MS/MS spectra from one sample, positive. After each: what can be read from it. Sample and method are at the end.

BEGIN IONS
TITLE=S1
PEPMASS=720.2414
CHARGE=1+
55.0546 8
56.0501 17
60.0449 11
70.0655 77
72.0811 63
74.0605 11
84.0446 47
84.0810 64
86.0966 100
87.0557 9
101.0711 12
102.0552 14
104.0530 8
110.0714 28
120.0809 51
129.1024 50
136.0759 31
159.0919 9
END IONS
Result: Fragments with one fitting formula: 159.0919 C10H11N2+, 136.0759 C8H10NO+, 129.1024 C6H13N2O+, 120.0809 C8H10N+, 110.0714 C5H8N3+, 102.0552 C4H8NO2+, 101.0711 C4H9N2O+, 87.0557 C3H7N2O+, 86.0966 C5H12N+, 84.0810 C5H10N+, 84.0446 C4H6NO+, 74.0605 C3H8NO+, 72.0811 C4H10N+, 70.0655 C4H8N+, 60.0449 C2H6NO+, 56.0501 C3H6N+, 55.0546 C4H7+. Commonly read as 136.0759 (tyrosine immonium), 120.0809 (phenylalanine immonium), 110.0714 (histidine immonium), though other structures fit. Formula: undetermined. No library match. tR 4.2 min.

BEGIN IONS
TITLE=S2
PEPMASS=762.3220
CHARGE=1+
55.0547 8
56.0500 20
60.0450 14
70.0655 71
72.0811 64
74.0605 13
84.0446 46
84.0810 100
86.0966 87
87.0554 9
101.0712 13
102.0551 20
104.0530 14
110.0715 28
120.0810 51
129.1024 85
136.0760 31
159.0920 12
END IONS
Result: Fragments with one fitting formula: 159.0920 C10H11N2+, 136.0760 C8H10NO+, 129.1024 C6H13N2O+, 120.0810 C8H10N+, 110.0715 C5H8N3+, 102.0551 C4H8NO2+, 101.0712 C4H9N2O+, 87.0554 C3H7N2O+, 86.0966 C5H12N+, 84.0810 C5H10N+, 84.0446 C4H6NO+, 74.0605 C3H8NO+, 72.0811 C4H10N+, 70.0655 C4H8N+, 60.0450 C2H6NO+, 56.0500 C3H6N+, 55.0547 C4H7+. Commonly read as 136.0760 (tyrosine immonium), 120.0810 (phenylalanine immonium), 110.0715 (histidine immonium), though other structures fit. Formula: undetermined. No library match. tR 3.9 min.

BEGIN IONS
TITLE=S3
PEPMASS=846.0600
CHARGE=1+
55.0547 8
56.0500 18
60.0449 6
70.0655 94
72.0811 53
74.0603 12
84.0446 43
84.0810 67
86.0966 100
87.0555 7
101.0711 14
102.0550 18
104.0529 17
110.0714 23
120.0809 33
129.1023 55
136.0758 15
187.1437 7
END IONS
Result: Fragments with one fitting formula: 136.0758 C8H10NO+, 129.1023 C6H13N2O+, 120.0809 C8H10N+, 110.0714 C5H8N3+, 102.0550 C4H8NO2+, 101.0711 C4H9N2O+, 87.0555 C3H7N2O+, 86.0966 C5H12N+, 84.0810 C5H10N+, 84.0446 C4H6NO+, 74.0603 C3H8NO+, 72.0811 C4H10N+, 70.0655 C4H8N+, 60.0449 C2H6NO+, 56.0500 C3H6N+, 55.0547 C4H7+. Commonly read as 136.0758 (tyrosine immonium), 120.0809 (phenylalanine immonium), 110.0714 (histidine immonium), though other structures fit. Formula: undetermined. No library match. tR 4.2 min.

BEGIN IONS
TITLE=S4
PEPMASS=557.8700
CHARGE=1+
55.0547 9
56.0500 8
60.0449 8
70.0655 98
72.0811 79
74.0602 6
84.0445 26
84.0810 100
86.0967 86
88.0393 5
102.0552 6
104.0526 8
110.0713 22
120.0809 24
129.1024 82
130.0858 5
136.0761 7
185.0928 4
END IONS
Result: Fragments with one fitting formula: 136.0761 C8H10NO+, 129.1024 C6H13N2O+, 120.0809 C8H10N+, 110.0713 C5H8N3+, 102.0552 C4H8NO2+, 88.0393 C3H6NO2+, 86.0967 C5H12N+, 84.0810 C5H10N+, 84.0445 C4H6NO+, 74.0602 C3H8NO+, 72.0811 C4H10N+, 70.0655 C4H8N+, 60.0449 C2H6NO+, 56.0500 C3H6N+, 55.0547 C4H7+. Commonly read as 120.0809 (phenylalanine immonium), 110.0713 (histidine immonium), 86.0967 (leucine or isoleucine immonium), though other structures fit. Formula: undetermined. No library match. tR 3.5 min.

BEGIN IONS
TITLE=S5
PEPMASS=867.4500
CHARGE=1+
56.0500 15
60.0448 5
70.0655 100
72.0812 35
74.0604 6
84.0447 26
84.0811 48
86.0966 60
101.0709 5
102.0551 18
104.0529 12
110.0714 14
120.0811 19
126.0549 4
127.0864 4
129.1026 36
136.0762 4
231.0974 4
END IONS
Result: Best ion formula, uncertain: C38H60N12NaO10+. This ion alone may not settle the call. Confidence 0.61. tR 3.5 min.
Annotated peaks: 56.0500 = C3H6N+; 60.0448 = C2H6NO+; 70.0655 = C4H8N+; 72.0812 = C4H10N+; 74.0604 = C3H8NO+; 84.0447 = C4H6NO+; 84.0811 = C5H10N+; 86.0966 = C5H12N+; 101.0709 = C4H9N2O+; 102.0551 = C4H8NO2+; 110.0714 = C5H8N3+; 120.0811 = C8H10N+; 126.0549 = C6H8NO2+; 127.0864 = C6H11N2O+; 129.1026 = C6H13N2O+; 136.0762 = C8H10NO+

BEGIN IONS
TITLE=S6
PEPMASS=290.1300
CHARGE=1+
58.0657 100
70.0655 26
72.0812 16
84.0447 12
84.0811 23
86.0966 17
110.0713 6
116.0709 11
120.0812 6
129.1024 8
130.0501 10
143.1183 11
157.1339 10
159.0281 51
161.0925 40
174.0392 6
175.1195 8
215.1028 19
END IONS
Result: Fragments with one fitting formula: 161.0925 C6H13N2O3+, 157.1339 C8H17N2O+, 143.1183 C7H15N2O+, 129.1024 C6H13N2O+, 120.0812 C8H10N+, 110.0713 C5H8N3+, 86.0966 C5H12N+, 84.0811 C5H10N+, 84.0447 C4H6NO+, 72.0812 C4H10N+, 70.0655 C4H8N+, 58.0657 C3H8N+. Commonly read as 86.0966 (leucine or isoleucine immonium), 84.0811 (lysine or pipecolate immonium), 70.0655 (proline immonium), though other structures fit. Formula: undetermined. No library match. tR 0.4 min.

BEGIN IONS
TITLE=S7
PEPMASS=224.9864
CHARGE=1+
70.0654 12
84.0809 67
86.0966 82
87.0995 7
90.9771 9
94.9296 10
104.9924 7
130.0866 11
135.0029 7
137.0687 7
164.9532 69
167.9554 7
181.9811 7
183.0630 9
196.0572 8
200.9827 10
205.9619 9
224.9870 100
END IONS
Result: Formula: undetermined. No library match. tR 0.2 min.

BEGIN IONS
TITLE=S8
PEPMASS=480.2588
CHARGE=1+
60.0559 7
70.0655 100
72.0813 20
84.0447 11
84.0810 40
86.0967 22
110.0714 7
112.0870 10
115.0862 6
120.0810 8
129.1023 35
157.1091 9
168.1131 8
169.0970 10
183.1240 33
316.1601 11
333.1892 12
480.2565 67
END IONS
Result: Fragments with one fitting formula: 168.1131 C8H14N3O+, 129.1023 C6H13N2O+, 120.0810 C8H10N+, 115.0862 C5H11N2O+, 112.0870 C5H10N3+, 110.0714 C5H8N3+, 86.0967 C5H12N+, 84.0810 C5H10N+, 84.0447 C4H6NO+, 72.0813 C4H10N+, 70.0655 C4H8N+. Commonly read as 86.0967 (leucine or isoleucine immonium), 84.0810 (lysine or pipecolate immonium), 70.0655 (proline immonium), though other structures fit. Formula: undetermined. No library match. tR 2.2 min.

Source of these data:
Organism or sample type: Mus musculus
Instrument: Q Exactive
Study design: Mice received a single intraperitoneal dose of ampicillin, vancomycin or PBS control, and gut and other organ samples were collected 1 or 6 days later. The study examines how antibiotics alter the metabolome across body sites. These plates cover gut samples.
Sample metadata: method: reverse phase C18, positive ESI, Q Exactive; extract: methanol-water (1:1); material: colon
Dataset: ABX 3D Mouse Plates 1-16
Tags: 3DMouse
